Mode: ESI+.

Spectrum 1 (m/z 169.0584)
(112.076 7%)|(124.087 14%)|(126.956 8%)|(128.019 7%)|(130.050 8%) "C5H8NO3+ (loss of H2NNa)"|(150.055 23%)|(151.048 100%) "C5H8N2NaO2+ (loss of H2O)"|(152.032 75%) "C5H7NNaO3+ (loss of NH3)"|(152.071 16%)|(169.058 10%) "C5H10N2NaO3+ precursor"
-> Tentatively Glutamine, NC(=O)CCC(N)C(=O)O (C5H10N2O3, [M+Na]+). Elutes at 0.3 min.
Candidates for C5H10N2O3 [M+Na]+, with the chance of each: Glutamine, NC(=O)CCC(N)C(=O)O, p=0.58 | other, p=0.42

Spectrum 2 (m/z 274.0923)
(84.045 41%) "C4H6NO+ (loss of C7H10O6)"|(101.071 11%)|(121.029 46%) "C7H5O2+ (loss of C4H11NO5)"|(130.050 100%) "C5H8NO3+ (loss of C6H8O4)"|(133.966 12%)|(147.076 62%)|(167.034 18%) "C8H7O4+ (loss of C3H9NO3)"|(177.992 11%)|(197.044 17%) "C9H9O5+ (loss of C2H7NO2)"|(220.037 10%) "C11H8O5+•"
-> Ion formula probably C11H16NO7+. Elutes at 0.3 min.
Candidates, with the chance of each: N-acetylneuraminate, CC(=O)NC1C(O)CC(O)(C(=O)O)OC1C(O)C(O)CO as [M+H-2H2O]+, p=0.30 | 5-N-Acetyl-2-deoxy-2,3-didehydro-neuraminic acid, CC(=O)NC1C(O)C=C(C(=O)O)OC1C(O)C(O)CO as [M+H-H2O]+, p=0.11 | CC1=NC2C(C=C(C(=O)O)OC2C(O)C(O)CO)O1 as [M+H]+, p=0.03 | other, p=0.56

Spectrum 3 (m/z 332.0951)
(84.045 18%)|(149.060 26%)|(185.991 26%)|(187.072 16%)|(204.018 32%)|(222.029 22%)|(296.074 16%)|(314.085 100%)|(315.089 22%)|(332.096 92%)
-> Ion formula C11H19NNaO9+; adduct and structure open. Elutes at 0.3 min.

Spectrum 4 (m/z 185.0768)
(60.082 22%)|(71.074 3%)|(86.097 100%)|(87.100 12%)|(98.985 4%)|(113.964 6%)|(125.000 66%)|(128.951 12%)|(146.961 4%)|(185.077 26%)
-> Ion formula C5H15NO4P+; adduct and structure open. The selected precursor is its M+1 isotope peak. Elutes at 0.3 min.

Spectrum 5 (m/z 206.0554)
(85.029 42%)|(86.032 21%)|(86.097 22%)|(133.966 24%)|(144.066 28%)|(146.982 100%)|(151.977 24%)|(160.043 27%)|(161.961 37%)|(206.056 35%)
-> Ion formula probably C5H14NNaO4P+. A better scan would help confirm this. Elutes at 0.3 min.

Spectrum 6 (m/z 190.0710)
(84.045 29%) "C4H6NO+ (loss of C3H6O4)"|(102.055 17%) "C4H8NO2+ (loss of C3H4O3)"|(105.935 5%)|(128.053 4%)|(128.951 25%)|(130.050 100%) "C5H8NO3+ (loss of C2H4O2)"|(131.053 6%)|(146.961 8%)|(148.061 16%) "C5H10NO4+ (loss of C2H2O)"|(149.961 5%)
-> Tentatively N-acetyl-dl-glutamic acid, CC(=O)NC(CCC(=O)O)C(=O)O (C7H11NO5, [M+H]+). Elutes at 0.4 min.
Candidates for C7H11NO5 [M+H]+, with the chance of each: N-acetyl-dl-glutamic acid, CC(=O)NC(CCC(=O)O)C(=O)O, p=0.63 | other, p=0.37

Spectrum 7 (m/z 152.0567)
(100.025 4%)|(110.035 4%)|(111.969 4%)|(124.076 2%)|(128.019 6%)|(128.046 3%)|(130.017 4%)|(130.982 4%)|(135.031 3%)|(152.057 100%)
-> Ion formula C5H6N5O+; adduct and structure open. Elutes at 0.4 min.

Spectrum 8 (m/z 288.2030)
(58.066 72%) "C3H8N+"|(70.066 66%) "C4H8N+"|(72.081 55%) "C4H10N+"|(86.097 67%) "C5H12N+"|(173.129 36%) "C8H17N2O2+ (loss of C4H9N3O)"|(174.039 29%)|(175.119 34%) "C6H15N4O2+ (loss of C6H11NO)"|(191.103 30%)|(201.123 28%)|(288.203 100%) "C12H26N5O3+ precursor"
-> Tentatively isoleucylarginine, CCC(C)C(N)C(=O)NC(CCCN=C(N)N)C(=O)O or a related isomer (C12H25N5O3, [M+H]+). Elutes at 0.4 min.

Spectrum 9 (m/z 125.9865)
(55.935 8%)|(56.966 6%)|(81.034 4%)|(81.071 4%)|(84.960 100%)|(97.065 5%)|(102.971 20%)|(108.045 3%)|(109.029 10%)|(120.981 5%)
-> Probably not a sample metabolite as such: calcium adduct ion, CaC3H4NO2+. Elutes at 0.4 min.

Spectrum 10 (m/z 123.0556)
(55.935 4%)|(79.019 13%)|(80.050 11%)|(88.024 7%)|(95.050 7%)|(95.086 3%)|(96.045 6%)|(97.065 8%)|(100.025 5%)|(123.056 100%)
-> [M+H]+ of C6H6N2O, probably Nicotinamide, NC(=O)c1cccnc1. Elutes at 0.4 min.

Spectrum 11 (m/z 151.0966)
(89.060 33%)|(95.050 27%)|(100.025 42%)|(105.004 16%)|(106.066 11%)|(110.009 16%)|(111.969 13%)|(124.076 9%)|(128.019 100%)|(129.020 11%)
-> Ion formula C6H15O4+; adduct and structure open. Much of the strong signal is not assigned to this ion. Elutes at 0.4 min.

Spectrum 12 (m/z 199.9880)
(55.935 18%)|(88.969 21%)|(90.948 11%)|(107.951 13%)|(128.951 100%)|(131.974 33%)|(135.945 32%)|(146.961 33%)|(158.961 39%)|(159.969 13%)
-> Likely inorganic or metal-containing ion. Elutes at 0.4 min.

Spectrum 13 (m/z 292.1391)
(84.081 100%) "C5H10N+"|(121.029 6%) "C7H5O2+ (loss of C5H17NO5)"|(129.102 31%)|(147.113 9%)|(177.956 7%)|(229.071 7%) "C10H13O6+ (loss of C2H9NO)"|(250.881 6%)|(268.891 7%)|(276.144 6%)|(277.155 13%)
-> Ion formula probably C12H22NO7+. Elutes at 0.4 min.

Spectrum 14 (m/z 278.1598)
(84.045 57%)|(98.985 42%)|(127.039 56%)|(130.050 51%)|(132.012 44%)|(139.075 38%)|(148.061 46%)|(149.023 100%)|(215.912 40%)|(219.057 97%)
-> Small ions: 130.050 C5H8NO3+, 84.045 C4H6NO+. Possible markers: 84.045 (glutamate or glutamine fragment). No formula scored well. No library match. Elutes at 0.4 min.

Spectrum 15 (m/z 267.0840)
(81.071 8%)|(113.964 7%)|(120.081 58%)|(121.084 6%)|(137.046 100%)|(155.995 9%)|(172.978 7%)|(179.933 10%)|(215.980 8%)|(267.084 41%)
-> Small ions: 137.046 C5H5N4O+, 120.081 C8H10N+, 81.071 C6H9+. Possible markers: 120.081 (phenylalanine immonium). Ranked ion formulas (unconfirmed): C9H11N6O4+ (score 0.16, explains 36%). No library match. Elutes at 0.4 min.

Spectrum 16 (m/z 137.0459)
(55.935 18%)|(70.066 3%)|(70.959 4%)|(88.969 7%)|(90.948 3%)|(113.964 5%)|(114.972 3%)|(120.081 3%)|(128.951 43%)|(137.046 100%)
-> Ion formula probably C5H5N4O+. A better scan would help confirm this. Elutes at 0.5 min.

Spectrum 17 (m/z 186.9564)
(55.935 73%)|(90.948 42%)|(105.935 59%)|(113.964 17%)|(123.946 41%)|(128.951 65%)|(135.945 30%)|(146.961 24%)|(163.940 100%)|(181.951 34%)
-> Likely inorganic or metal-containing ion. Elutes at 0.5 min.

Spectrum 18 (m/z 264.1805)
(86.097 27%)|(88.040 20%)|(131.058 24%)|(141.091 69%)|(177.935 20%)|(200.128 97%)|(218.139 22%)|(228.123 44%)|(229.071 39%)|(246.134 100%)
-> Mass differences fit C2H6O to 218.139. Small ions: 88.040 C3H6NO2+, 86.097 C5H12N+. Possible markers: 86.097 (leucine or isoleucine immonium). No formula scored well. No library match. Elutes at 0.5 min.

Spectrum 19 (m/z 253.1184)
(113.964 7%)|(114.067 15%)|(120.081 100%) "C8H10N+ (loss of C4H7NO4)"|(121.084 9%)|(136.076 8%) "C8H10NO+ (loss of C4H7NO3)"|(168.011 19%)|(170.012 8%)|(182.081 9%) "C9H12NO3+ (loss of C3H5NO)"|(188.023 11%)|(213.923 10%)
-> Ion C12H17N2O4+, likely [M+H]+ of C12H16N2O4; structure open. Elutes at 0.5 min.
Candidates for C12H16N2O4 [M+H]+, with the chance of each: H-Phe-Ser-OH, NC(Cc1ccccc1)C(=O)NC(CO)C(=O)O, p=0.10 | other, p=0.90

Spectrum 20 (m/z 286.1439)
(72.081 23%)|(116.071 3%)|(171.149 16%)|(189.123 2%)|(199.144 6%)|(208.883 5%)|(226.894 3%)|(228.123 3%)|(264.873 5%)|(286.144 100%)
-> Ion formula probably C17H20NO3+. Elutes at 0.5 min.

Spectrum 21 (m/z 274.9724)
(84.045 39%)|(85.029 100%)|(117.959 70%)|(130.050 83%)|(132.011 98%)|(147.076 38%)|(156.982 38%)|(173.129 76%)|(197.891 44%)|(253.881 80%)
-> Likely inorganic or metal-containing ion. A better scan would help confirm this. Elutes at 0.5 min.

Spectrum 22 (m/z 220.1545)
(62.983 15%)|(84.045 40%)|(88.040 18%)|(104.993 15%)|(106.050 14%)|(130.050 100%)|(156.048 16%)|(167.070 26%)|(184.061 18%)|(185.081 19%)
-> Ion formula probably C10H22NO4+. Much of the strong signal is not assigned to this ion. Elutes at 0.5 min.

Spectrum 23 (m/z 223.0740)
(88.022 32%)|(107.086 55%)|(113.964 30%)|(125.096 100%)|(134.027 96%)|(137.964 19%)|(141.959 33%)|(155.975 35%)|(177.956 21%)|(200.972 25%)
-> Ion formula C7H15N2O4S+; adduct and structure open. Much of the strong signal is not assigned to this ion. Elutes at 0.5 min.

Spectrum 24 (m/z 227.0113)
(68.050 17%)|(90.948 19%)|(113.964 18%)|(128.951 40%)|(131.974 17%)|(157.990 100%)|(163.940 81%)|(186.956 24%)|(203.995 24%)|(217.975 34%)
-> Likely inorganic or metal-containing ion. Elutes at 0.5 min.

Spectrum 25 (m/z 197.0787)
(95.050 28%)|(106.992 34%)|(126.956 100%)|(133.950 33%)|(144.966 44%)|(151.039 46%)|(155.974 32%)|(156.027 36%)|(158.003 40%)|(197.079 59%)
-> Ion formula probably C8H14NaO4+. This ion alone may not settle the call. Much of the strong signal is not assigned to this ion. Elutes at 0.5 min.

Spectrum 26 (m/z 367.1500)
(120.081 100%) "C8H10N+"|(136.076 48%) "C8H10NO+"|(144.081 22%) "C10H10N+"|(156.081 18%) "C11H10N+"|(166.086 75%) "C9H12NO2+"|(202.086 16%) "C12H12NO2+ (loss of C5H11NO5)"|(222.044 15%)|(229.097 20%) "C13H13N2O2+ (loss of C4H10O5)"|(230.081 37%) "C13H12NO3+ (loss of C4H11NO4)"|(247.108 22%) "C13H15N2O3+ (loss of C4H8O4)"
-> Ion C17H23N2O7+, likely [M+H]+ of C17H22N2O7; structure open. Elutes at 0.5 min.
Candidates for C17H22N2O7 [M+H]+, with the chance of each: Tryptophan 2-C-mannoside, NC(Cc1c(C2OC(CO)C(O)C(O)C2O)[nH]c2ccccc12)C(=O)O, p=0.28 | 1-beta-D-Glucopyranosyl-L-tryptophan, NC(Cc1cn(C2OC(CO)C(O)C(O)C2O)c2ccccc12)C(=O)O, p=0.07 | other, p=0.65

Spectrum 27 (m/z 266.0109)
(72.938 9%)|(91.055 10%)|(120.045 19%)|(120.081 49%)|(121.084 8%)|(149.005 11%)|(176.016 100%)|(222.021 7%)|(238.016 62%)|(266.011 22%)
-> Probably not a sample metabolite as such: iron adduct ion, FeC10H12NO4+. Elutes at 0.5 min.

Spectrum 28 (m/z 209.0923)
(94.066 76%) "C6H8N+ (loss of C4H5NO3)"|(120.045 22%) "C7H6NO+ (loss of C3H7NO2)"|(136.076 33%) "C8H10NO+ (loss of C2H3NO2)"|(146.060 50%) "C9H8NO+ (loss of CH5NO2)"|(149.060 20%) "C9H9O2+ (loss of CH4N2O)"|(150.055 25%) "C8H8NO2+ (loss of C2H5NO)"|(174.055 34%) "C10H8NO2+ (loss of H2O + NH3)"|(187.917 100%)|(192.066 54%) "C10H10NO3+ (loss of NH3)"|(205.928 53%)
-> C10H12N2O3, seen as [M+H]+; assigned to Kynurenine, Nc1ccccc1C(=O)CC(N)C(=O)O. Likely class: Organooxygen compounds. Elutes at 0.5 min.
Candidates for C10H12N2O3 [M+H]+, with the chance of each: Kynurenine, Nc1ccccc1C(=O)CC(N)C(=O)O, p=0.99 | other, p=0.01

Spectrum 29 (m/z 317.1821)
(72.081 25%) "C4H10N+"|(86.097 100%) "C5H12N+"|(143.118 15%) "C7H15N2O+ (loss of C6H10N2O4)"|(173.078 48%)|(185.165 27%) "C10H21N2O+ (loss of C3H4N2O4)"|(197.129 14%) "C10H17N2O2+ (loss of C3H8N2O3)"|(204.098 9%) "C7H14N3O4+ (loss of C6H11NO)"|(213.160 12%) "C11H21N2O2+ (loss of C2H4N2O3)"|(228.134 12%) "C10H18N3O3+ (loss of C3H7NO2)"|(240.121 17%)
-> Ion C13H25N4O5+, likely [M+H]+ of C13H24N4O5; structure open. Elutes at 0.6 min.

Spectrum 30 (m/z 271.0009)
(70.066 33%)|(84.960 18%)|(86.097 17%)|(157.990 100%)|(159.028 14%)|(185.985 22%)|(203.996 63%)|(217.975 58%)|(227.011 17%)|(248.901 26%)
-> Probably not a sample metabolite as such: iron adduct ion, FeC5H14N3O4Cl+. Elutes at 0.6 min.

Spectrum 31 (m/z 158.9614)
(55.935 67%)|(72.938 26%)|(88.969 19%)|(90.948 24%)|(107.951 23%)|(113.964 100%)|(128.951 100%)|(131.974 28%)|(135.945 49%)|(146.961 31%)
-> Likely inorganic or metal-containing ion. Elutes at 0.6 min.

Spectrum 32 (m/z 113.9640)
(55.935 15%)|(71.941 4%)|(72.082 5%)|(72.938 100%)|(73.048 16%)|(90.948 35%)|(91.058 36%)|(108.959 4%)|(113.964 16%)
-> Probably not a sample metabolite as such: iron adduct ion, FeC2H4NO+. Elutes at 0.6 min.

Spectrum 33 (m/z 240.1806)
(89.060 56%) "C4H9O2+ (loss of C6H17NO3)"|(112.037 8%)|(133.086 30%)|(159.969 8%)|(170.914 10%)|(188.925 11%)|(193.930 17%)|(195.123 100%) "C8H19O5+ (loss of C2H7N)"|(196.126 11%)|(211.941 8%)
-> Tentatively 3,6,9,12-Tetraoxatetradecan-1-ol, CCOCCOCCOCCOCCO (C10H22O5, [M+NH4]+). Elutes at 0.6 min.
Candidates for C10H22O5 [M+NH4]+, with the chance of each: 3,6,9,12-Tetraoxatetradecan-1-ol, CCOCCOCCOCCOCCO, p=0.59 | other, p=0.41

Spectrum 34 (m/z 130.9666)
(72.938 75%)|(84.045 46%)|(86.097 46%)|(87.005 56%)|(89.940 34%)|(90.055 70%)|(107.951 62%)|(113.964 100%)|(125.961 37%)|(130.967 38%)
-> Probably not a sample metabolite as such: iron adduct ion, FeC2H5NO2+. Elutes at 0.6 min.

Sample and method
Sample origin: Homo sapiens
Instrument: Q Exactive
Study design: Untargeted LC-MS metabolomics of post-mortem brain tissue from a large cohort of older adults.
Material: brain tissue
Project: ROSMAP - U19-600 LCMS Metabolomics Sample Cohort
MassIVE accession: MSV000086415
